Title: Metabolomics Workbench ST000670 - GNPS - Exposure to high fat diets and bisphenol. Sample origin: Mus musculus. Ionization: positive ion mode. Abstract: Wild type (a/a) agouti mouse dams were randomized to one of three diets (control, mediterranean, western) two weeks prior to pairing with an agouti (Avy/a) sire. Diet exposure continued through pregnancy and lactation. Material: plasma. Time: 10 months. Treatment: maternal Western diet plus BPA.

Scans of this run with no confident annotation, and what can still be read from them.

{"title": "F1", "prec_mz": 944.9009, "rt_s": 697, "msms": [[413.2660, 125], [575.5036, 39], [601.5200, 99], [603.5353, 49, "C39H71O4+"], [617.5865, 110, "C41H77O3+"], [619.5995, 25], [629.5517, 39], [643.6019, 115, "C43H79O3+"], [645.6183, 434, "C43H81O3+"], [647.6347, 999, "C43H83O3+"], [671.6345, 190, "C45H83O3+"], [927.8768, 203, "C61H115O5+ (loss of NH3)"], [944.9020, 909, "C61H118NO5+ (precursor)"]]}
Result: Best ion formula, uncertain: C61H118NO5+.

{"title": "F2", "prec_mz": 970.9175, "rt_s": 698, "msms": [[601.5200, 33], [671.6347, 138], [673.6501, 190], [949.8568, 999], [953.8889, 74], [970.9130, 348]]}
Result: Best ion formula, uncertain: C63H120NO5+. This ion alone may not settle the call. Some main peaks are unassigned, so the spectrum may be mixed.

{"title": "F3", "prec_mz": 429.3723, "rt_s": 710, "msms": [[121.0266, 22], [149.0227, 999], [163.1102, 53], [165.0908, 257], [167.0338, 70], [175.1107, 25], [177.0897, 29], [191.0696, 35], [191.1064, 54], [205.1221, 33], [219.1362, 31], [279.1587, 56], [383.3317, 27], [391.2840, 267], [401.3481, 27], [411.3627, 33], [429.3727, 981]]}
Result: Best ion formula, uncertain: C29H49O2+. A better scan would help confirm this.
